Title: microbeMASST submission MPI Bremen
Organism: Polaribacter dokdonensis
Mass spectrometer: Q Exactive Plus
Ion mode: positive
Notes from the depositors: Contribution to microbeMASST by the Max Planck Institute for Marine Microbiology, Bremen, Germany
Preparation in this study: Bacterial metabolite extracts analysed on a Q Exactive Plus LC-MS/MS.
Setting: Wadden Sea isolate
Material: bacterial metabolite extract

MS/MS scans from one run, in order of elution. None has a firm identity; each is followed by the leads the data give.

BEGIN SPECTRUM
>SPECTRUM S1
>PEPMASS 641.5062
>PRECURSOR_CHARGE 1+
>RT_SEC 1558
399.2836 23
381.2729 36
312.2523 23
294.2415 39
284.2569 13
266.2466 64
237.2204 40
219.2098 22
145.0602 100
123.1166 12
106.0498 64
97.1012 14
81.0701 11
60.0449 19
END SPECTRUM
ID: Likely formula C36H68N2O7 ([M+H]+, ion C36H69N2O7+). Confidence 1.00.
Assigned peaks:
  60.0449: C2H6NO+
  81.0701: C6H9+
  97.1012: C7H13+
  106.0498: C3H8NO3+
  123.1166: C9H15+
  145.0602: C5H9N2O3+
  219.2098: C16H27+
  237.2204: C16H29O+
  266.2466: C17H32NO+
  294.2415: C18H32NO2+
  312.2523: C18H34NO3+
  381.2729: C21H37N2O4+
  399.2836: C21H39N2O5+
Ranked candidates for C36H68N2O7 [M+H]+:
  CC(C)CCCCCCCCCCCC(=O)OC(CCCCCCCCCCC(C)C)CC(=O)NCC(=O)NC(CO)C(=O)O, p=0.10
  Topostin D (D640), CCCCCCCCCCCCCC(CC(=O)NCC(=O)NC(CO)C(=O)O)OC(=O)CCCCCCCCCCCC(C)C, p=0.08
  other, p=0.82

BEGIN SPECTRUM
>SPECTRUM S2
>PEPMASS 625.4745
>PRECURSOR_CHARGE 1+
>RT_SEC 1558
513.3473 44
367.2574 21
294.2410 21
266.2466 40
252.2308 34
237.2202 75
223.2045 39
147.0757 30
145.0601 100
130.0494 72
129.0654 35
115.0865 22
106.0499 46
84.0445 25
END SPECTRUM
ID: Tentatively CCCCC=CCCCCCCCC(=O)OC(CCCCCCCC)CCCCCCC(=O)NCC(=O)NC(CO)C(=O)O or a related isomer (C35H64N2O7, [M+H]+). Class: Carboxylic acids and derivatives. Confidence 0.51.
Assigned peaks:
  84.0445: C4H6NO+
  106.0499: C3H8NO3+
  115.0865: C5H11N2O+
  129.0654: C5H9N2O2+
  130.0494: C5H8NO3+
  145.0601: C5H9N2O3+
  147.0757: C5H11N2O3+
  223.2045: C15H27O+
  237.2202: C16H29O+
  266.2466: C17H32NO+
  367.2574: C20H35N2O4+
Ranked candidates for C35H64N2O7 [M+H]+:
  CCCCC=CCCCCCCCC(=O)OC(CCCCCCCC)CCCCCCC(=O)NCC(=O)NC(CO)C(=O)O, p=0.15
  CCCCCC=CCCCCCCCC(=O)OC(CCCCCCC)CCCCCCC(=O)NCC(=O)NC(CO)C(=O)O, p=0.04
  CC(C)CCCCCCCC=CCCC(=O)OC(CCCCCCCCCC(C)C)CC(=O)NCC(=O)NC(CO)C(=O)O (in silico), p=0.03
  other, p=0.78

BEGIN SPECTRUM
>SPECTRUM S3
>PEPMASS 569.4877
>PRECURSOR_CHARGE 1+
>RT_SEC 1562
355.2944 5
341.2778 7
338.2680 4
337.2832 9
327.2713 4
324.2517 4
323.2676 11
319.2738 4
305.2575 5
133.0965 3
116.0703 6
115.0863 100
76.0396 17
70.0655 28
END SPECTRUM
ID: Likely formula C33H64N2O5 ([M+H]+, ion C33H65N2O5+). Confidence 0.96.
Assigned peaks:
  70.0655: C4H8N+
  76.0396: C2H6NO2+
  115.0863: C5H11N2O+
  116.0703: C5H10NO2+
  305.2575: C19H33N2O+
  324.2517: C19H34NO3+
  337.2832: C20H37N2O2+
  338.2680: C20H36NO3+
  355.2944: C20H39N2O3+
Ranked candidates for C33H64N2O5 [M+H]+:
  CCCCCCCCCCCCC(=O)OC(CCCCCCCCCCCC)CC(=O)NC(CCCN)C(=O)O (in silico), p=0.08
  CCCCCCCCCCCCCC(=O)OC(CCCCCC)CCCCCCC(=O)NC(CCCN)C(=O)O, p=0.06
  other, p=0.86

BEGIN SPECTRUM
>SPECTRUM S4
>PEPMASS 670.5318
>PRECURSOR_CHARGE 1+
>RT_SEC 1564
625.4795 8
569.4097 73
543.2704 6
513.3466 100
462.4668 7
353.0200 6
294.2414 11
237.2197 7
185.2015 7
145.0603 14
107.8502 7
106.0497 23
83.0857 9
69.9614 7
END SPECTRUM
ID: Composition C37H72N3O7+; not identified further. This scan alone may not settle the call. Much of the strong signal is not assigned to this ion.

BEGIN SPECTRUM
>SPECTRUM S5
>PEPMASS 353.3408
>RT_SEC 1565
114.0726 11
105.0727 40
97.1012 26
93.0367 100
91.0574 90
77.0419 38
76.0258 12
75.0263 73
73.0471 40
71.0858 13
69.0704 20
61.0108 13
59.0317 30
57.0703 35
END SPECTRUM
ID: Small ions: 97.1012 C7H13+, 71.0858 C5H11+, 69.0704 C5H9+, 57.0703 C4H9+. No confident formula. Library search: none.

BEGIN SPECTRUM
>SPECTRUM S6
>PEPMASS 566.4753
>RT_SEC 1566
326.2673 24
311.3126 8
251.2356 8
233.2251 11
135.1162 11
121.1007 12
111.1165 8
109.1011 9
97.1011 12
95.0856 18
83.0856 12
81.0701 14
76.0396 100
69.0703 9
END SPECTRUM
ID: Tentatively CCCCCC=CCCCCCCCC(=O)OC(CCCCCCCC)CCCCCCCC(=O)NCC(=O)O or a related isomer (C34H63NO5, [M+H]+). Confidence 0.52.
Assigned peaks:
  69.0703: C5H9+
  76.0396: C2H6NO2+
  81.0701: C6H9+
  83.0856: C6H11+
  95.0856: C7H11+
  97.1011: C7H13+
  109.1011: C8H13+
  111.1165: C8H15+
  121.1007: C9H13+
  135.1162: C10H15+
  326.2673: C19H36NO3+
Ranked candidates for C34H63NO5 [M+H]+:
  CC(C)CCCCCCCC=CCCC(=O)OC(CCCCCCCCCCCC(C)C)CC(=O)NCC(=O)O, p=0.21
  CCCCCC=CCCCCCCCC(=O)OC(CCCCCCCC)CCCCCCCC(=O)NCC(=O)O, p=0.07
  2-[8-[(Z)-hexadec-9-enoyl]oxyhexadecanoylamino]acetic acid, CCCCCCC=CCCCCCCCC(=O)OC(CCCCCCCC)CCCCCCC(=O)NCC(=O)O, p=0.03
  other, p=0.69

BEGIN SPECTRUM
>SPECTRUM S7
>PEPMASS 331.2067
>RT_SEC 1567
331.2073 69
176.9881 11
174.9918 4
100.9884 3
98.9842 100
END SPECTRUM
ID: Likely formula C15H32O6 ([M+Na]+, ion C15H32NaO6+). This ion alone may not settle the call. Confidence 0.83.

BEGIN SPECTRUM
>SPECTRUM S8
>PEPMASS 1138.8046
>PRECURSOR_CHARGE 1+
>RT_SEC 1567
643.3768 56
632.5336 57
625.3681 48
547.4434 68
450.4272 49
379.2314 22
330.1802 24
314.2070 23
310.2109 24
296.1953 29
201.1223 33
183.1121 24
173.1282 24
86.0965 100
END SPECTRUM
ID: Small ions: 173.1282 C8H17N2O2+, 86.0965 C5H12N+. No confident formula. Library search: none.

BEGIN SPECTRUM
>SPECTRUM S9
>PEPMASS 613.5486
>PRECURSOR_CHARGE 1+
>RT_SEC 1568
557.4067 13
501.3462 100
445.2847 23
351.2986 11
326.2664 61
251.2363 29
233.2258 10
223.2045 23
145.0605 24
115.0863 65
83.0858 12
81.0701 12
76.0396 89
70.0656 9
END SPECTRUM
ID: Small ions: 145.0605 C5H9N2O3+, 115.0863 C5H11N2O+, 83.0858 C6H11+, 81.0701 C6H9+, 76.0396 C2H6NO2+, 70.0656 C4H8N+. No confident formula. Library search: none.

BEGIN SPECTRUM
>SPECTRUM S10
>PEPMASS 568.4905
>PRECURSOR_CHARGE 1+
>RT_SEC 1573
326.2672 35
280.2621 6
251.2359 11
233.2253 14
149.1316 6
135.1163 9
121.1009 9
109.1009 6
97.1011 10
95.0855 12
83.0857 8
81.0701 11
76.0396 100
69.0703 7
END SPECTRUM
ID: Tentatively CC(C)CCCCCCCCCCCC(=O)OC(CCCCCCCCCCCC(C)C)CC(=O)NCC(=O)O or a related isomer (C34H65NO5, [M+H]+). Class: Carboxylic acids and derivatives. Confidence 0.52.
Assigned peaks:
  69.0703: C5H9+
  76.0396: C2H6NO2+
  81.0701: C6H9+
  83.0857: C6H11+
  95.0855: C7H11+
  97.1011: C7H13+
  109.1009: C8H13+
  121.1009: C9H13+
  135.1163: C10H15+
  149.1316: C11H17+
  233.2253: C17H29+
  251.2359: C17H31O+
  280.2621: C18H34NO+
Ranked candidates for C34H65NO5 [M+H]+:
  CC(C)CCCCCCCCCCCC(=O)OC(CCCCCCCCCCCC(C)C)CC(=O)NCC(=O)O, p=0.30
  other, p=0.70

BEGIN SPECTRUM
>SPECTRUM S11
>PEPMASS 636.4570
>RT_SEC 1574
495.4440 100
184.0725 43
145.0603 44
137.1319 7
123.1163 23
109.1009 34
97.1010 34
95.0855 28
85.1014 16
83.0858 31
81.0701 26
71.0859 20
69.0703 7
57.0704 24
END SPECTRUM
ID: Composition C33H67NO8P+; not identified further. Confidence 1.00.
Assigned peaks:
  57.0704: C4H9+
  69.0703: C5H9+
  71.0859: C5H11+
  81.0701: C6H9+
  83.0858: C6H11+
  85.1014: C6H13+
  95.0855: C7H11+
  97.1010: C7H13+
  109.1009: C8H13+
  123.1163: C9H15+
  137.1319: C10H17+
  184.0725: C5H15NO4P+

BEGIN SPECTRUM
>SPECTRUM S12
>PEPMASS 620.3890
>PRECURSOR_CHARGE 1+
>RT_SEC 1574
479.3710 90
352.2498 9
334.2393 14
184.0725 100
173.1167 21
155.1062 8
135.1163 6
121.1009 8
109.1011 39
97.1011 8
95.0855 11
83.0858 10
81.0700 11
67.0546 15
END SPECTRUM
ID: Ion formula probably C31H59NO9P+. Confidence 0.69.
Assigned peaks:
  67.0546: C5H7+
  81.0700: C6H9+
  83.0858: C6H11+
  95.0855: C7H11+
  97.1011: C7H13+
  109.1011: C8H13+
  121.1009: C9H13+
  135.1163: C10H15+
  155.1062: C9H15O2+
  173.1167: C9H17O3+
  184.0725: C5H15NO4P+
  479.3710: C29H51O5+

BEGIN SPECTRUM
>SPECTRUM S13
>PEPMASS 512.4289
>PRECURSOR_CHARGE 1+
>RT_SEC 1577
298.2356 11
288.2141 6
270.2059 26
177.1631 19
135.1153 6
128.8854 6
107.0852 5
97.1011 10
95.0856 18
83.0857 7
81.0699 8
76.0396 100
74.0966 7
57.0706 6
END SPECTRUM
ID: Tentatively 2-(7-pentadecanoyloxytridecanoylamino)acetic acid, CCCCCCCCCCCCCCC(=O)OC(CCCCCC)CCCCCC(=O)NCC(=O)O or a related isomer (C30H57NO5, [M+H]+). Confidence 0.52.
Assigned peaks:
  57.0706: C4H9+
  74.0966: C4H12N+
  76.0396: C2H6NO2+
  81.0699: C6H9+
  83.0857: C6H11+
  95.0856: C7H11+
  97.1011: C7H13+
  107.0852: C8H11+
  177.1631: C13H21+
  270.2059: C15H28NO3+
Ranked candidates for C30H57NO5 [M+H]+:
  2-(7-pentadecanoyloxytridecanoylamino)acetic acid, CCCCCCCCCCCCCCC(=O)OC(CCCCCC)CCCCCC(=O)NCC(=O)O, p=0.41
  2-(8-tridecanoyloxypentadecanoylamino)acetic acid, CCCCCCCCCCCCC(=O)OC(CCCCCCC)CCCCCCC(=O)NCC(=O)O, p=0.04
  other, p=0.55

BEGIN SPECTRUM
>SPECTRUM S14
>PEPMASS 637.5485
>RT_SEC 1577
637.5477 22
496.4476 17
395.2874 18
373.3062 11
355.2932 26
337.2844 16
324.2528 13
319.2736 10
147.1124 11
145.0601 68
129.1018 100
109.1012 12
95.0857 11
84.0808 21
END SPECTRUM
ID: Likely formula C38H72N2O5 ([M+H]+, ion C38H73N2O5+). Confidence 0.78.
Assigned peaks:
  84.0808: C5H10N+
  95.0857: C7H11+
  109.1012: C8H13+
  129.1018: C6H13N2O+
  145.0601: C5H9N2O3+
  147.1124: C6H15N2O2+
  319.2736: C20H35N2O+
  324.2528: C19H34NO3+
  337.2844: C20H37N2O2+
  373.3062: C20H41N2O4+
  637.5477: C38H73N2O5+ (precursor)

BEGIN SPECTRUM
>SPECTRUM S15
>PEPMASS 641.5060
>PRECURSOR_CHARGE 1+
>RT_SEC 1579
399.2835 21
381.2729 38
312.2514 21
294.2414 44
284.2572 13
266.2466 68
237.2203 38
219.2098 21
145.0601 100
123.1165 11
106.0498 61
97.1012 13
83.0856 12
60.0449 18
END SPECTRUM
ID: Likely formula C36H68N2O7 ([M+H]+, ion C36H69N2O7+). Confidence 1.00.
Assigned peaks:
  60.0449: C2H6NO+
  83.0856: C6H11+
  97.1012: C7H13+
  106.0498: C3H8NO3+
  123.1165: C9H15+
  145.0601: C5H9N2O3+
  219.2098: C16H27+
  237.2203: C16H29O+
  266.2466: C17H32NO+
  284.2572: C17H34NO2+
  294.2414: C18H32NO2+
  381.2729: C21H37N2O4+
  399.2835: C21H39N2O5+
Ranked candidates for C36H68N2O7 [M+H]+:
  CC(C)CCCCCCCCCCCC(=O)OC(CCCCCCCCCCC(C)C)CC(=O)NCC(=O)NC(CO)C(=O)O, p=0.10
  Topostin D (D640), CCCCCCCCCCCCCC(CC(=O)NCC(=O)NC(CO)C(=O)O)OC(=O)CCCCCCCCCCCC(C)C, p=0.08
  other, p=0.82

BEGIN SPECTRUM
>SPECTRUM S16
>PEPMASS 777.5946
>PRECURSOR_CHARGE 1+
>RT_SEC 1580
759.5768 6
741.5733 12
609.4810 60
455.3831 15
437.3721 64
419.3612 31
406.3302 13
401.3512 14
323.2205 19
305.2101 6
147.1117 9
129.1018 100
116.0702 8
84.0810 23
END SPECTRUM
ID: Small ions: 129.1018 C6H13N2O+, 116.0702 C5H10NO2+, 84.0810 C5H10N+. No confident formula. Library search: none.

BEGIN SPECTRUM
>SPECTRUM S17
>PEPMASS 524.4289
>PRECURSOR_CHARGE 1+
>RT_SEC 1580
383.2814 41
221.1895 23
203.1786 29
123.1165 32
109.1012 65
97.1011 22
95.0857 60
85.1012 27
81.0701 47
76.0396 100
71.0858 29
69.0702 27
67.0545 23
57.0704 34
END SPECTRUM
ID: Likely formula C31H57NO5 ([M+H]+, ion C31H58NO5+). Confidence 0.93.
Assigned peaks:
  57.0704: C4H9+
  67.0545: C5H7+
  69.0702: C5H9+
  71.0858: C5H11+
  76.0396: C2H6NO2+
  81.0701: C6H9+
  85.1012: C6H13+
  95.0857: C7H11+
  97.1011: C7H13+
  109.1012: C8H13+
  123.1165: C9H15+
  203.1786: C15H23+
  221.1895: C15H25O+
Ranked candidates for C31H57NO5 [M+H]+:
  CCCCC=CCCCCCCCC(=O)OC(CCCCCCC)CCCCCCC(=O)NCC(=O)O, p=0.22
  CCCCCC=CCCCCCCCC(=O)OC(CCCCCC)CCCCCCC(=O)NCC(=O)O, p=0.09
  2-[8-[(Z)-tridec-9-enoyl]oxyhexadecanoylamino]acetic acid, CCCC=CCCCCCCCC(=O)OC(CCCCCCCC)CCCCCCC(=O)NCC(=O)O, p=0.04
  other, p=0.65

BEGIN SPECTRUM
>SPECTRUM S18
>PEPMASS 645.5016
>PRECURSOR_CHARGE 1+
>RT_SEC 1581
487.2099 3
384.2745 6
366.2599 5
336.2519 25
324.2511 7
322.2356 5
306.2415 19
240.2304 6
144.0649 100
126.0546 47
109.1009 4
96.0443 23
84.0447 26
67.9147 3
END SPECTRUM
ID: Likely formula C35H68N2O8 ([M+H]+, ion C35H69N2O8+). Confidence 0.81.
Assigned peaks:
  84.0447: C4H6NO+
  96.0443: C5H6NO+
  126.0546: C6H8NO2+
  144.0649: C6H10NO3+
  306.2415: C19H32NO2+
  336.2519: C20H34NO3+
  384.2745: C21H38NO5+

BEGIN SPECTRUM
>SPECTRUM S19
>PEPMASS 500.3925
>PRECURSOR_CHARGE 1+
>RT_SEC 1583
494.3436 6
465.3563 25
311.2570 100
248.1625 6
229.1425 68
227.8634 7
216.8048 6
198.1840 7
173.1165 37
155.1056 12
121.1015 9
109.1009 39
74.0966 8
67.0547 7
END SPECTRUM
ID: Likely formula C28H50O6 ([M+NH4]+, ion C28H54NO6+). Confidence 0.93.
Assigned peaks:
  67.0547: C5H7+
  109.1009: C8H13+
  121.1015: C9H13+
  155.1056: C9H15O2+
  173.1165: C9H17O3+
  229.1425: C12H21O4+
  311.2570: C19H35O3+
  465.3563: C28H49O5+ (H2O + NH3 lost)

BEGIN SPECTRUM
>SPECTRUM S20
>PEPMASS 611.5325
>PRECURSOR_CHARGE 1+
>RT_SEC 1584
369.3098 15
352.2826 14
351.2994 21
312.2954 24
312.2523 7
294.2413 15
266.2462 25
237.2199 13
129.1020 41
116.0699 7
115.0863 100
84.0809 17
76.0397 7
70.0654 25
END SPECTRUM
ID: Tentatively 5-amino-2-(9-undecanoyloxyicosanoylamino)pentanoic acid, CCCCCCCCCCCC(CCCCCCCC(=O)NC(CCCN)C(=O)O)OC(=O)CCCCCCCCCC or a related isomer (C36H70N2O5, [M+H]+). Class: Carboxylic acids and derivatives. Confidence 0.52.
Assigned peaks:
  70.0654: C4H8N+
  76.0397: C2H6NO2+
  84.0809: C5H10N+
  115.0863: C5H11N2O+
  116.0699: C5H10NO2+
  129.1020: C6H13N2O+
  294.2413: C18H32NO2+
  312.2523: C18H34NO3+
  351.2994: C21H39N2O2+
  369.3098: C21H41N2O3+

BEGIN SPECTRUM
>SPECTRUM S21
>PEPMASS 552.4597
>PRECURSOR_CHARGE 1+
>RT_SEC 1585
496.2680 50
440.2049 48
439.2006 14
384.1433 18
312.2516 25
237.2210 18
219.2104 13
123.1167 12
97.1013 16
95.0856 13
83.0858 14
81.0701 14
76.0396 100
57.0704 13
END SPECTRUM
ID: Likely formula C33H61NO5 ([M+H]+, ion C33H62NO5+). Class: Carboxylic acids and derivatives. Confidence 0.96.
Assigned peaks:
  57.0704: C4H9+
  76.0396: C2H6NO2+
  81.0701: C6H9+
  83.0858: C6H11+
  95.0856: C7H11+
  97.1013: C7H13+
  123.1167: C9H15+
  219.2104: C16H27+
  237.2210: C16H29O+
Ranked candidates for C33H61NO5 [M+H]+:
  CC(C)CCCCCCCC=CCCC(=O)OC(CCCCCCCCCCC(C)C)CC(=O)NCC(=O)O, p=0.18
  2-[8-[(Z)-pentadec-9-enoyl]oxyhexadecanoylamino]acetic acid, CCCCCC=CCCCCCCCC(=O)OC(CCCCCCCC)CCCCCCC(=O)NCC(=O)O, p=0.06
  2-[8-[(Z)-hexadec-9-enoyl]oxypentadecanoylamino]acetic acid, CCCCCCC=CCCCCCCCC(=O)OC(CCCCCCC)CCCCCCC(=O)NCC(=O)O, p=0.03
  other, p=0.73

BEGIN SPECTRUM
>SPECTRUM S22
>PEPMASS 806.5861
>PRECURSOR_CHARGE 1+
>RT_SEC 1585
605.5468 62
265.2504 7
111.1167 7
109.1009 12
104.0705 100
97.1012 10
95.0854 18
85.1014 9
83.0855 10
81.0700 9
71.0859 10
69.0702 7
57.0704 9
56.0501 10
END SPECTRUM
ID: A weak lead: PS 37:0, C43H84NO10P, [M+H]+. Confidence 0.54.
Assigned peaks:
  56.0501: C3H6N+
  57.0704: C4H9+
  69.0702: C5H9+
  71.0859: C5H11+
  81.0700: C6H9+
  83.0855: C6H11+
  85.1014: C6H13+
  95.0854: C7H11+
  97.1012: C7H13+
  104.0705: C4H10NO2+
  109.1009: C8H13+
  111.1167: C8H15+

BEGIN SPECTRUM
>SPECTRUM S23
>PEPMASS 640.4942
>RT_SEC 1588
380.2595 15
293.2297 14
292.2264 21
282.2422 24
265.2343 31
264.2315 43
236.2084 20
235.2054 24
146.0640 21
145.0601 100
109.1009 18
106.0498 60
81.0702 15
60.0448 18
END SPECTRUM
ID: Tentatively CCCCCCCCCC=CCCCCCCCCCC(=O)OC(CCC)CCCCCC(=O)NCC(=O)NC(CO)C(=O)O or a related isomer (C36H66N2O7, [M+H]+). Class: Carboxylic acids and derivatives. The selected precursor is its M+1 isotope peak. Confidence 0.52.

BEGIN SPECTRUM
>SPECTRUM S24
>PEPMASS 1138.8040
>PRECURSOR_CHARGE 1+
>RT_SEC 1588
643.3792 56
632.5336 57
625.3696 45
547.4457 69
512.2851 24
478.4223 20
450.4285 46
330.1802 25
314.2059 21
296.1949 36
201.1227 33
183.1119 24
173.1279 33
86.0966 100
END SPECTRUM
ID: Small ions: 86.0966 C5H12N+. No confident formula. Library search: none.

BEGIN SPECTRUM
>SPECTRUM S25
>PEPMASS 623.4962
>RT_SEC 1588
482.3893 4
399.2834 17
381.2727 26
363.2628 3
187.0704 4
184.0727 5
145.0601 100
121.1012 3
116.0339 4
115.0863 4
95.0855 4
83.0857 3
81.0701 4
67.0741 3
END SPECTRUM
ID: Likely formula C36H66N2O6 ([M+H]+, ion C36H67N2O6+). This scan alone may not settle the call. Confidence 0.89.
Assigned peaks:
  95.0855: C7H11+
  145.0601: C5H9N2O3+
  399.2834: C21H39N2O5+

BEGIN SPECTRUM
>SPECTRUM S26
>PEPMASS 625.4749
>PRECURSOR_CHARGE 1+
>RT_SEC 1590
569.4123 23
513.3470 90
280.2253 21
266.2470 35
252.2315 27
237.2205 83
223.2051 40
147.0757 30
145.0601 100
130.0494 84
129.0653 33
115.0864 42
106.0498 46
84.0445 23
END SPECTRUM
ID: Tentatively CCCCC=CCCCCCCCC(=O)OC(CCCCCCCC)CCCCCCC(=O)NCC(=O)NC(CO)C(=O)O or a related isomer (C35H64N2O7, [M+H]+). Class: Carboxylic acids and derivatives. Confidence 0.51.
Assigned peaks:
  84.0445: C4H6NO+
  106.0498: C3H8NO3+
  115.0864: C5H11N2O+
  129.0653: C5H9N2O2+
  130.0494: C5H8NO3+
  145.0601: C5H9N2O3+
  147.0757: C5H11N2O3+
  223.2051: C15H27O+
  237.2205: C16H29O+
  252.2315: C16H30NO+
  266.2470: C17H32NO+
Ranked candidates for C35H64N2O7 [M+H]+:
  CCCCC=CCCCCCCCC(=O)OC(CCCCCCCC)CCCCCCC(=O)NCC(=O)NC(CO)C(=O)O, p=0.15
  CCCCCC=CCCCCCCCC(=O)OC(CCCCCCC)CCCCCCC(=O)NCC(=O)NC(CO)C(=O)O, p=0.04
  CC(C)CCCCCCCC=CCCC(=O)OC(CCCCCCCCCC(C)C)CC(=O)NCC(=O)NC(CO)C(=O)O (in silico), p=0.03
  other, p=0.78

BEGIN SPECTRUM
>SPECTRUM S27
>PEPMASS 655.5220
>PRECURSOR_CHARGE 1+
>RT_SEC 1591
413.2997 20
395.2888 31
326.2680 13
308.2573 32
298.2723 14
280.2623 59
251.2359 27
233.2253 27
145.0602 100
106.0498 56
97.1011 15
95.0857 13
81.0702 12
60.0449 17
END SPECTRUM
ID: Likely formula C37H70N2O7 ([M+H]+, ion C37H71N2O7+). Confidence 1.00.
Assigned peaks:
  60.0449: C2H6NO+
  81.0702: C6H9+
  95.0857: C7H11+
  97.1011: C7H13+
  106.0498: C3H8NO3+
  145.0602: C5H9N2O3+
  233.2253: C17H29+
  251.2359: C17H31O+
  280.2623: C18H34NO+
  308.2573: C19H34NO2+
  326.2680: C19H36NO3+
  395.2888: C22H39N2O4+
  413.2997: C22H41N2O5+
Ranked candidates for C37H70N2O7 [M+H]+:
  CC(C)CCCCCCCCCCCC(=O)OC(CCCCCCCCCCCC(C)C)CC(=O)NCC(=O)NC(CO)C(=O)O, p=0.30
  NAGlySer 15:0/17:0, CCCCCCCCCCCCCCC(=O)OC(CCCCCCCC)CCCCCCCC(=O)NCC(=O)NC(CO)C(=O)O, p=0.03
  other, p=0.67

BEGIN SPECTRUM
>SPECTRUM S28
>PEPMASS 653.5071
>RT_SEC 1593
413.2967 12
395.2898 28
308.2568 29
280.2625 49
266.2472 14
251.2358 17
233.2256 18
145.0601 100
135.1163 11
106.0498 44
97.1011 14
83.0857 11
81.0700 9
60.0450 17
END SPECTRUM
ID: Tentatively CCCCCC=CCCCCCCCC(=O)OC(CCCCCCCC)CCCCCCCC(=O)NCC(=O)NC(CO)C(=O)O or a related isomer (C37H68N2O7, [M+H]+). Confidence 0.53.
Assigned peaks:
  60.0450: C2H6NO+
  81.0700: C6H9+
  83.0857: C6H11+
  97.1011: C7H13+
  106.0498: C3H8NO3+
  135.1163: C10H15+
  145.0601: C5H9N2O3+
  233.2256: C17H29+
  251.2358: C17H31O+
  266.2472: C17H32NO+
  280.2625: C18H34NO+
  395.2898: C22H39N2O4+
Ranked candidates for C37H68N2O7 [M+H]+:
  CC(C)CCCCCCCC=CCCC(=O)OC(CCCCCCCCCCCC(C)C)CC(=O)NCC(=O)NC(CO)C(=O)O, p=0.30
  CCCCCC=CCCCCCCCC(=O)OC(CCCCCCCC)CCCCCCCC(=O)NCC(=O)NC(CO)C(=O)O, p=0.08
  other, p=0.62

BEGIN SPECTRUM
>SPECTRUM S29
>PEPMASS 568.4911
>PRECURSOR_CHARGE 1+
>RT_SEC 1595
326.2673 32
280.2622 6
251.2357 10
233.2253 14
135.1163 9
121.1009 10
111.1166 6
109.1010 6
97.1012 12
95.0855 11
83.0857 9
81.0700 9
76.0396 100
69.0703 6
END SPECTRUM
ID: Tentatively CC(C)CCCCCCCCCCCC(=O)OC(CCCCCCCCCCCC(C)C)CC(=O)NCC(=O)O or a related isomer (C34H65NO5, [M+H]+). Class: Carboxylic acids and derivatives. Confidence 0.52.
Assigned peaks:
  69.0703: C5H9+
  76.0396: C2H6NO2+
  81.0700: C6H9+
  83.0857: C6H11+
  95.0855: C7H11+
  97.1012: C7H13+
  109.1010: C8H13+
  111.1166: C8H15+
  121.1009: C9H13+
  135.1163: C10H15+
  233.2253: C17H29+
  251.2357: C17H31O+
  280.2622: C18H34NO+
Ranked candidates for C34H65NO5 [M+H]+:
  CC(C)CCCCCCCCCCCC(=O)OC(CCCCCCCCCCCC(C)C)CC(=O)NCC(=O)O, p=0.30
  other, p=0.70
